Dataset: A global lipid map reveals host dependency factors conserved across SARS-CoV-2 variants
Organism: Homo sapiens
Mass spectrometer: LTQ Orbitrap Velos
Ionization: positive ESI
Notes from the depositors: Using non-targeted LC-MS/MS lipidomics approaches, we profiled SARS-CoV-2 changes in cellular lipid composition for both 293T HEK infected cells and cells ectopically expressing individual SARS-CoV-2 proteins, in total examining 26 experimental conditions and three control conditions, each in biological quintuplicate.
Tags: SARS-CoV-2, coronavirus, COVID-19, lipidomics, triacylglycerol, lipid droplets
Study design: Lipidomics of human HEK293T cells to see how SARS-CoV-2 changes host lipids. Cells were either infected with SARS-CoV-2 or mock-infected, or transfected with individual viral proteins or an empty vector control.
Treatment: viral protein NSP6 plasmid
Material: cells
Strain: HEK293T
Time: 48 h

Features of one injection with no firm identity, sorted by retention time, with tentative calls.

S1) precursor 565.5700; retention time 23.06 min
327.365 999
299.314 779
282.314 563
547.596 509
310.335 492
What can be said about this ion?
The ion is C36H73N2O2+. A better scan would help confirm this.

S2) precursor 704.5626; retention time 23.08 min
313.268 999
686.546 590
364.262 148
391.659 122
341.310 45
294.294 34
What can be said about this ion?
Ion formula probably C39H79NO7P+. Class: Glycerophospholipids.
Assigned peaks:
m/z 364.262 C22H36O4+•

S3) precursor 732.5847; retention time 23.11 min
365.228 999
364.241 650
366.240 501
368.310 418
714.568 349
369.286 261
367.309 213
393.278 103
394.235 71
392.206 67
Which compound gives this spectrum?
Ion formula probably C41H81NO7P+. The selected precursor is its M+2 isotope peak.

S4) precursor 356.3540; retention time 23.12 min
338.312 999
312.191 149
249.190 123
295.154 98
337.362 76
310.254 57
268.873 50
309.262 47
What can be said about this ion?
The ion is C22H46NO2+. Some main peaks are unassigned, so the spectrum may be mixed.

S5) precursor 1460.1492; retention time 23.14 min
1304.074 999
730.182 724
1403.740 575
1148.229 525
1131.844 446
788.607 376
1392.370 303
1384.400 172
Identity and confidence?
Ion formula probably C82H161N2O14P2+. This ion alone may not settle the call.

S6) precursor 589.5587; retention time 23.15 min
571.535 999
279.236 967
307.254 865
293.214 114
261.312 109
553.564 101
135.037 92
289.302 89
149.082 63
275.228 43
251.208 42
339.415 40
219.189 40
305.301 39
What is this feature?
The ion is C39H73O3+. A better scan would help confirm this. Some main peaks are unassigned, so the spectrum may be mixed.

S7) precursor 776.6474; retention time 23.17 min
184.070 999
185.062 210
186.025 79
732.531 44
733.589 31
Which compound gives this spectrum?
Ion formula probably C44H89NO7P+. The selected precursor is its M+2 isotope peak.

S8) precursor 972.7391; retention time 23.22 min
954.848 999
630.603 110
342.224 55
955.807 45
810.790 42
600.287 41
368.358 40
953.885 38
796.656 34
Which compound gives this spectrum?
Ion formula probably C54H102NO13+.

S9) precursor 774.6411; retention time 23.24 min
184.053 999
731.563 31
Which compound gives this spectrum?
Probably PC O-36:1, C44H88NO7P, as [M+H]+.

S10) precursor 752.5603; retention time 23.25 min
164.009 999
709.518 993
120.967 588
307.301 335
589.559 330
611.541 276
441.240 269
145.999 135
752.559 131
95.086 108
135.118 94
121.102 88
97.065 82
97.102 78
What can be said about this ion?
C41H80NNaO7P+; most likely C41H80NO7P as [M+Na]+. No structure assigned. A better scan would help confirm this.
Assigned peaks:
m/z 95.086 C7H11+
m/z 97.065 C6H9O+
m/z 97.102 C7H13+
m/z 121.102 C9H13+
m/z 135.118 C10H15+
m/z 145.999 C2H6NNaO3P+
m/z 164.009 C2H8NNaO4P+
m/z 307.301 C21H39O+
m/z 441.240 C21H39NaO6P+
m/z 589.559 C39H73O3+
m/z 611.541 C39H72NaO3+
m/z 709.518 C39H75NaO7P+
m/z 752.559 precursor

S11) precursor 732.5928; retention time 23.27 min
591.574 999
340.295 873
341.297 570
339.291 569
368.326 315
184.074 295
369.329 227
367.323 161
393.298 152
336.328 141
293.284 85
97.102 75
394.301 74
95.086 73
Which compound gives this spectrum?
Ion formula probably C41H83NO7P+. Class: Glycerophospholipids.
Assigned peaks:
m/z 95.086 C7H11+
m/z 97.102 C7H13+
m/z 184.074 C5H15NO4P+
m/z 293.284 C20H37O+
m/z 336.328 C22H42NO+
m/z 339.291 C21H39O3+
m/z 367.323 C23H43O3+
m/z 591.574 C39H75O3+

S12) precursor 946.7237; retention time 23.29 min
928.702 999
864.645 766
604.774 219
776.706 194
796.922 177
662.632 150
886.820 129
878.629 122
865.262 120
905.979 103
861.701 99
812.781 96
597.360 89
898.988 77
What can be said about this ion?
Ion formula probably C52H100NO13+.

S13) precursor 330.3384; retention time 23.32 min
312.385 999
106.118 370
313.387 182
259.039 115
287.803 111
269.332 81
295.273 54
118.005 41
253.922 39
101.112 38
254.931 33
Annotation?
Ion formula probably C20H44NO2+. Some main peaks are unassigned, so the spectrum may be mixed.

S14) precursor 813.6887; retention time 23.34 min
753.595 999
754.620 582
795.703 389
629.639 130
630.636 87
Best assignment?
Ion formula probably C47H94N2O6P+. A better scan would help confirm this. Some main peaks are unassigned, so the spectrum may be mixed.

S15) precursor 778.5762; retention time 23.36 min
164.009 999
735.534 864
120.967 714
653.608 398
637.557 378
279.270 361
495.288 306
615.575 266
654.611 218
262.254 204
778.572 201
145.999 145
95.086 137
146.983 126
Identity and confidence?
C43H82NNaO7P+; most likely C43H82NO7P as [M+Na]+. No structure assigned. Class: Glycerophospholipids.
Assigned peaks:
m/z 95.086 C7H11+
m/z 145.999 C2H6NNaO3P+
m/z 146.983 C2H5NaO4P+
m/z 164.009 C2H8NNaO4P+
m/z 262.254 C18H32N+
m/z 279.270 C19H35O+
m/z 495.288 C25H45NaO6P+
m/z 615.575 C41H75O3+
m/z 735.534 C41H77NaO7P+
m/z 778.572 precursor

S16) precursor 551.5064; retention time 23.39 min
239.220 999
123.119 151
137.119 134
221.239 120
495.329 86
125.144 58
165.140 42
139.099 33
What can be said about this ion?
The ion is C35H67O4+. A better scan would help confirm this. Some main peaks are unassigned, so the spectrum may be mixed.

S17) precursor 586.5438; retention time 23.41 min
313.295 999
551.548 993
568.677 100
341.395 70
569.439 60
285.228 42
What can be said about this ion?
The ion is C35H72NO5+. A better scan would help confirm this.

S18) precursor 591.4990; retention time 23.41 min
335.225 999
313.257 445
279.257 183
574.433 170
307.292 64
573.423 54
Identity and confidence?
Ion formula probably C35H68NaO5+. This ion alone may not settle the call.

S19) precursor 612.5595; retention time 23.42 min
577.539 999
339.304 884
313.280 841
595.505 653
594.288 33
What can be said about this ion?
The ion is C37H74NO5+. Some main peaks are unassigned, so the spectrum may be mixed.

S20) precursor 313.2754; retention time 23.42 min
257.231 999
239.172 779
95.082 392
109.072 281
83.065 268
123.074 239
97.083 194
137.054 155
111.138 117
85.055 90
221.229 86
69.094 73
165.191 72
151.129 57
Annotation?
Ion formula probably C19H37O3+. A better scan would help confirm this. Some main peaks are unassigned, so the spectrum may be mixed.

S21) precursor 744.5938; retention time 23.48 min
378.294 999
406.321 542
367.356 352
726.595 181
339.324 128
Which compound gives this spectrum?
The ion is C42H83NO7P+. A better scan would help confirm this.

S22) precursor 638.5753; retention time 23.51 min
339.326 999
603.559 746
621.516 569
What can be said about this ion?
Ion formula probably C39H76NO5+.

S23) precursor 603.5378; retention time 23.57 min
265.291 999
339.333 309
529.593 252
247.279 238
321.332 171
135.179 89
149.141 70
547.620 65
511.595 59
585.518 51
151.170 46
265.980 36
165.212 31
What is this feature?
Ion formula probably C39H71O4+.
Assigned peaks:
m/z 265.291 C19H37+

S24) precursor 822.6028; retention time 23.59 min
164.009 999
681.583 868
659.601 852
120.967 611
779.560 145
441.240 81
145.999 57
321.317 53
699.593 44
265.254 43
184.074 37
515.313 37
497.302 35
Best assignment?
C45H86NNaO8P+; most likely C45H86NO8P as [M+Na]+. No structure assigned. Class: Glycerophospholipids.
Assigned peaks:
m/z 145.999 C2H6NNaO3P+
m/z 164.009 C2H8NNaO4P+
m/z 265.254 C18H33O+
m/z 321.317 C22H41O+
m/z 441.240 C21H39NaO6P+
m/z 659.601 C43H79O4+
m/z 681.583 C43H78NaO4+
m/z 699.593 C43H80NaO5+
m/z 779.560 C43H81NaO8P+

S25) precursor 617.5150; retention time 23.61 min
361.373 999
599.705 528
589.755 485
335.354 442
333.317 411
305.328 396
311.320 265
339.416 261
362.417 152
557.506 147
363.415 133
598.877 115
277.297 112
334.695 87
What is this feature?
Ion formula probably C37H70NaO5+. This ion alone may not settle the call.

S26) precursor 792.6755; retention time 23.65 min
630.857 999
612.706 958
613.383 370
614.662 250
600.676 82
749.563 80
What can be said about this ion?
The ion is C48H90NO7+. A better scan would help confirm this. Some main peaks are unassigned, so the spectrum may be mixed.

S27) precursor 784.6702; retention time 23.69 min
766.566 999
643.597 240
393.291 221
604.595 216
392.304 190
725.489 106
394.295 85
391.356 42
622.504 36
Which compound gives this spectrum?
Ion formula probably C46H90NO8+. Some main peaks are unassigned, so the spectrum may be mixed.

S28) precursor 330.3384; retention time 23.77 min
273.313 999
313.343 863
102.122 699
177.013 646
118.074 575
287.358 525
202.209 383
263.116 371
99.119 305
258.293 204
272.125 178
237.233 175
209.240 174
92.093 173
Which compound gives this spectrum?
Ion formula probably C20H44NO2+. Some main peaks are unassigned, so the spectrum may be mixed.

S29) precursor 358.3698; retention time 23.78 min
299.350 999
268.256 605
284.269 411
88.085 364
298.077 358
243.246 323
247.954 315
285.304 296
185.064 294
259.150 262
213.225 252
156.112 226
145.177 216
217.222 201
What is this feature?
Ion formula probably C22H48NO2+.
